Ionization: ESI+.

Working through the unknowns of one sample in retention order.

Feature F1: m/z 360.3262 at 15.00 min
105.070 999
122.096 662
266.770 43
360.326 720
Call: Ion C24H42NO+, likely [M+H]+ of C24H41NO; structure open.
Fragment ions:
  360.326 = precursor
  122.096 = C8H12N+
  105.070 = C8H9+

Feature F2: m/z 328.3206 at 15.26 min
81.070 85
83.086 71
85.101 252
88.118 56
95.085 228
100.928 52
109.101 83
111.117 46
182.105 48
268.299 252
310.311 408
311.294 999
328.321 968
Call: Likely NAE 18:0, CCCCCCCCCCCCCCCCCC(=O)NCCO or a close isomer (C20H41NO2, [M+H]+). Class: Organonitrogen compounds.
Fragment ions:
  328.321 = precursor
  311.294 = C20H39O2+ (loss of NH3)
  310.311 = C20H40NO+ (loss of H2O)
  268.299 = C18H38N+ (loss of C2H4O2)
  111.117 = C8H15+
  109.101 = C8H13+
  95.085 = C7H11+
  85.101 = C6H13+
  83.086 = C6H11+
  81.070 = C6H9+
Structure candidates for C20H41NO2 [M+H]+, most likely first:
  NAE 18:0, CCCCCCCCCCCCCCCCCC(=O)NCCO 0.80
  other 0.20

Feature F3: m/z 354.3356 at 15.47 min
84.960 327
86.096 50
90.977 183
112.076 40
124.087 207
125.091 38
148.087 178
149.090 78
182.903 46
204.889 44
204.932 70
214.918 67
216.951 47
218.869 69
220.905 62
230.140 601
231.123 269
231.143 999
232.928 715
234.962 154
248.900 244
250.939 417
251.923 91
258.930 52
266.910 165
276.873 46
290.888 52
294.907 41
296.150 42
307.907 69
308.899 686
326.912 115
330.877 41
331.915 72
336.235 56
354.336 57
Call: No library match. No formula scored well. By mass alone: 148.087 C8H10N3+, 86.096 C5H12N+.
